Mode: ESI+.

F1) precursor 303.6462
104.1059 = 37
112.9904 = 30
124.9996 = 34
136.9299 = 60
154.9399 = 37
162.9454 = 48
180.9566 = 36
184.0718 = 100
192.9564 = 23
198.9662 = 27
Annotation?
Formula: undetermined. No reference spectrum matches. Eluted at 412 s.

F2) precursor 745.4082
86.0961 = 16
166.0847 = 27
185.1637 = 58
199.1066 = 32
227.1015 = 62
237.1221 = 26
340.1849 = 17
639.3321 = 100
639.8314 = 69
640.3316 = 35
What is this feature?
Fragments with one fitting formula: 86.0961 C5H12N+. Formula: undetermined. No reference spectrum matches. Eluted at 268 s.

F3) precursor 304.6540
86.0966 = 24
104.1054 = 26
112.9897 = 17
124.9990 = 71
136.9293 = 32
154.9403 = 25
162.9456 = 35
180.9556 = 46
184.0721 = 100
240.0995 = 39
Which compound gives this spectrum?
Fragments with one fitting formula: 86.0966 C5H12N+. Formula: undetermined. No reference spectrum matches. Eluted at 414 s.

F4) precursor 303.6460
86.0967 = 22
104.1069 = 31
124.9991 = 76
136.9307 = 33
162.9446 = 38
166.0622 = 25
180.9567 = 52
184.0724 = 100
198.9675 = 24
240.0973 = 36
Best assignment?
Fragments with one fitting formula: 86.0967 C5H12N+. Formula: undetermined. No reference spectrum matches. Eluted at 406 s.

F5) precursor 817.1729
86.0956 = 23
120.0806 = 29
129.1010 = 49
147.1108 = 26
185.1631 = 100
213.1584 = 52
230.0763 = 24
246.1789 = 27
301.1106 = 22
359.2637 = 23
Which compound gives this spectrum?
Fragments with one fitting formula: 86.0956 C5H12N+. Formula: undetermined. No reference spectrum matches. Eluted at 263 s.

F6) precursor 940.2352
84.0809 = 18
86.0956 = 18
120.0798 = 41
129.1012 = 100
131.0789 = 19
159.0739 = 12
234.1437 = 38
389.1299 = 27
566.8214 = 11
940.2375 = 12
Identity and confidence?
Fragments with one fitting formula: 86.0956 C5H12N+, 84.0809 C5H10N+. Formula: undetermined. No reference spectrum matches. Eluted at 334 s.

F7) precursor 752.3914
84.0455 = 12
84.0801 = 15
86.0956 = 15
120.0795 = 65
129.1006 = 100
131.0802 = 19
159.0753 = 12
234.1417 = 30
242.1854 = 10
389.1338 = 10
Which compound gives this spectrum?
Fragments with one fitting formula: 159.0753 C6H11N2O3+, 131.0802 C5H11N2O2+, 86.0956 C5H12N+, 84.0801 C5H10N+. Formula: undetermined. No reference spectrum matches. Eluted at 339 s.

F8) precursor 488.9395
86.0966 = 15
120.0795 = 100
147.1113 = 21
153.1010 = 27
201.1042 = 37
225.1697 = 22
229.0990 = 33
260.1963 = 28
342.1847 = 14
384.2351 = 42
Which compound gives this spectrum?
Fragments with one fitting formula: 147.1113 C6H15N2O2+, 86.0966 C5H12N+. Formula: undetermined. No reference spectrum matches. Eluted at 283 s.

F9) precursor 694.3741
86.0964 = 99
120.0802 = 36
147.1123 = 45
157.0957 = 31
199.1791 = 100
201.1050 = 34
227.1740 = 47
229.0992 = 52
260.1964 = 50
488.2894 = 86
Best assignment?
Fragments with one fitting formula: 86.0964 C5H12N+. Formula: undetermined. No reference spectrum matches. Eluted at 284 s.

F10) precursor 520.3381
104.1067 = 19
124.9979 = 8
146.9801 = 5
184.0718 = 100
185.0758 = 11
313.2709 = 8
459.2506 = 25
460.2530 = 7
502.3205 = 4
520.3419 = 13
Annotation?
Tentatively the lipid LPC 18:2 (C26H50NO7P, [M+H]+). (p = 0.54). Eluted at 417 s.
Peak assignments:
  m/z 104.1067 C5H14NO+
  m/z 184.0718 C5H15NO4P+
  m/z 313.2709 C19H37O3+
  m/z 520.3419 precursor

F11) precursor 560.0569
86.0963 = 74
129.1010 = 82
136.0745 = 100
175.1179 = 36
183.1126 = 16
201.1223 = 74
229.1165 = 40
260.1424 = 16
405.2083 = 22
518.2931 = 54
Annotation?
Fragments with one fitting formula: 86.0963 C5H12N+. Formula: undetermined. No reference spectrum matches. Eluted at 307 s.

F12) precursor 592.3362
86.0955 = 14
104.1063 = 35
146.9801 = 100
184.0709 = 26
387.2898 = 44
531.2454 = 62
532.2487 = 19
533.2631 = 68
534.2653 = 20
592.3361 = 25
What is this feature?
Probably LPC 22:5, C30H52NO7P, as [M+Na]+. (p = 0.81). Eluted at 414 s.
Peak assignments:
  m/z 86.0955 C5H12N+
  m/z 104.1063 C5H14NO+
  m/z 146.9801 C2H5NaO4P+
  m/z 387.2898 C28H37N+•
  m/z 533.2631 C27H43NaO7P+ loss of C3H9N
  m/z 592.3361 precursor

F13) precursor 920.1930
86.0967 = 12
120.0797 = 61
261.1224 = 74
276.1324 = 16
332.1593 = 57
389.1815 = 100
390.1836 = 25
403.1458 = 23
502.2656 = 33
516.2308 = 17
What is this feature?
Fragments with one fitting formula: 86.0967 C5H12N+. Formula: undetermined. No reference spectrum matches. Eluted at 318 s.

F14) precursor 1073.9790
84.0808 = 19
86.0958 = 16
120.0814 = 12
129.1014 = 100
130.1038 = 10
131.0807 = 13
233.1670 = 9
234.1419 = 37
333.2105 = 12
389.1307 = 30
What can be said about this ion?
Fragments with one fitting formula: 131.0807 C5H11N2O2+, 86.0958 C5H12N+, 84.0808 C5H10N+. Formula: undetermined. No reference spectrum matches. Eluted at 334 s.

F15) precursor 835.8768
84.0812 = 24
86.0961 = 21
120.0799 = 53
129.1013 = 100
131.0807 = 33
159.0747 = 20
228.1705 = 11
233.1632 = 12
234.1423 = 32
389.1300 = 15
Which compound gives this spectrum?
Fragments with one fitting formula: 159.0747 C6H11N2O3+, 131.0807 C5H11N2O2+, 86.0961 C5H12N+, 84.0812 C5H10N+. Formula: undetermined. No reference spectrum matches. Eluted at 335 s.

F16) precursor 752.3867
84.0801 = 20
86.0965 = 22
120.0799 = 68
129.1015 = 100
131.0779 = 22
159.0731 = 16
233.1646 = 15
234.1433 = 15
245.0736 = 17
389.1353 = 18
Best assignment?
Fragments with one fitting formula: 86.0965 C5H12N+, 84.0801 C5H10N+. Formula: undetermined. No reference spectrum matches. Eluted at 340 s.

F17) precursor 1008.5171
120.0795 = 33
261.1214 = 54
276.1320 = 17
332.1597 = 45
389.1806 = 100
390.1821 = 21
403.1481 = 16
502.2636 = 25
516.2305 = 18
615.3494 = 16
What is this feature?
Formula: undetermined. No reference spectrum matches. Eluted at 322 s.

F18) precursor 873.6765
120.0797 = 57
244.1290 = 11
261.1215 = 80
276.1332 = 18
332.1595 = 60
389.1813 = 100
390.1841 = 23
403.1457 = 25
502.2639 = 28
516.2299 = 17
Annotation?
Formula: undetermined. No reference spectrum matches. Eluted at 319 s.

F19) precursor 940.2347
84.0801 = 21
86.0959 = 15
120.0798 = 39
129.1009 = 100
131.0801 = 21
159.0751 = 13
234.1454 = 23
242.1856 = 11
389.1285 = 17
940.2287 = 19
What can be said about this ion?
Fragments with one fitting formula: 159.0751 C6H11N2O3+, 131.0801 C5H11N2O2+, 86.0959 C5H12N+, 84.0801 C5H10N+. Formula: undetermined. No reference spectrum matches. Eluted at 335 s.

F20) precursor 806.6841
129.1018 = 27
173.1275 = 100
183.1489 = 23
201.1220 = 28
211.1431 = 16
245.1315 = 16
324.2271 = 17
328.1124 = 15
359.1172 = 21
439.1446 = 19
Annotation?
Formula: undetermined. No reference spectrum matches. Eluted at 310 s.

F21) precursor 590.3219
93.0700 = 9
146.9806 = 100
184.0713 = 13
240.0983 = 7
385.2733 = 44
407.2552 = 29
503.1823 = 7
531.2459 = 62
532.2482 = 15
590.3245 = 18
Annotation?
Tentatively the lipid LPC 22:6 (C30H50NO7P, [M+Na]+). (p = 0.67). Eluted at 406 s.
Peak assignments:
  m/z 93.0700 C7H9+
  m/z 146.9806 C2H5NaO4P+
  m/z 385.2733 C25H37O3+
  m/z 531.2459 C27H41NaO7P+ loss of C3H9N
  m/z 590.3245 precursor

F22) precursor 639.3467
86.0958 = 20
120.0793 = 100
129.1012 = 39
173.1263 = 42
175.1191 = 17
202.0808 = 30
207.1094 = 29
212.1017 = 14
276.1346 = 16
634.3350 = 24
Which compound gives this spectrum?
Fragments with one fitting formula: 86.0958 C5H12N+. Formula: undetermined. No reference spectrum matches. Eluted at 310 s.

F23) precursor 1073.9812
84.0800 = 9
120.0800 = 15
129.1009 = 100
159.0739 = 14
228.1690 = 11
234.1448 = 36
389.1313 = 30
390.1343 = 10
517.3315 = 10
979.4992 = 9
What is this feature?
Fragments with one fitting formula: 84.0800 C5H10N+. Formula: undetermined. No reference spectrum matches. Eluted at 337 s.

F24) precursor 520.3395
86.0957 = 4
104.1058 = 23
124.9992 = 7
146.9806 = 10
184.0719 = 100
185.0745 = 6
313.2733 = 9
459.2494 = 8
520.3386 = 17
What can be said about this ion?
Tentatively the lipid LPC 18:2 (C26H50NO7P, [M+H]+). (p = 0.54). Eluted at 416 s.
Peak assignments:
  m/z 86.0957 C5H12N+
  m/z 104.1058 C5H14NO+
  m/z 124.9992 C2H6O4P+
  m/z 184.0719 C5H15NO4P+
  m/z 313.2733 C19H37O3+
  m/z 520.3386 precursor

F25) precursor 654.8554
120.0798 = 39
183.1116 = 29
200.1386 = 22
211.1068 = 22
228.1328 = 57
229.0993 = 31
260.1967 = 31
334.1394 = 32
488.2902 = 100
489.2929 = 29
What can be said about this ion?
Formula: undetermined. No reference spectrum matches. Eluted at 296 s.

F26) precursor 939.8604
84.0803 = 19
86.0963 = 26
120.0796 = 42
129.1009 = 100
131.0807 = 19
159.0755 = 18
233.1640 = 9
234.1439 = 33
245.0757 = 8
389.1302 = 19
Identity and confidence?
Fragments with one fitting formula: 159.0755 C6H11N2O3+, 131.0807 C5H11N2O2+, 86.0963 C5H12N+, 84.0803 C5H10N+. Formula: undetermined. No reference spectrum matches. Eluted at 335 s.

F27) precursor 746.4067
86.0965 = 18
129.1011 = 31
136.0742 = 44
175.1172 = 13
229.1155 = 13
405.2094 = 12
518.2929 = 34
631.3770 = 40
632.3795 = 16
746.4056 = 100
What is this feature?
Fragments with one fitting formula: 86.0965 C5H12N+. Formula: undetermined. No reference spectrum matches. Eluted at 307 s.

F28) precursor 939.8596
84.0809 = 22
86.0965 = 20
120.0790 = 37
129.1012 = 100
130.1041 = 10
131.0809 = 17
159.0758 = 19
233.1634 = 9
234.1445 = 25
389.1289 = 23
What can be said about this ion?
Fragments with one fitting formula: 131.0809 C5H11N2O2+, 86.0965 C5H12N+, 84.0809 C5H10N+. Formula: undetermined. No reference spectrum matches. Eluted at 330 s.

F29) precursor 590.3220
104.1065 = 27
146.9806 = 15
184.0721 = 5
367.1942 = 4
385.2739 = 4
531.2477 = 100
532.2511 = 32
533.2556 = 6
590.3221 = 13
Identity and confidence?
Tentatively the lipid LPC 22:6 (C30H50NO7P, [M+Na]+). (p = 0.63). Eluted at 410 s.
Peak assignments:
  m/z 104.1065 C5H14NO+
  m/z 146.9806 C2H5NaO4P+
  m/z 531.2477 C27H41NaO7P+ loss of C3H9N
  m/z 590.3221 precursor

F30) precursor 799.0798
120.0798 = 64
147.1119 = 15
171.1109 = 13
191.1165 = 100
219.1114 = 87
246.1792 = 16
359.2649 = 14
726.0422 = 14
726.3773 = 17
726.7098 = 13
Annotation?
Fragments with one fitting formula: 147.1119 C6H15N2O2+. Formula: undetermined. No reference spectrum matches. Eluted at 265 s.

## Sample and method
Source given for the study: food metagenome
Instrument: maXis
Extract: ethanol-water
Method: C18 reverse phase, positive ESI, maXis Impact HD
Material: food
Study: GFOP - Food - Plate1-26;28
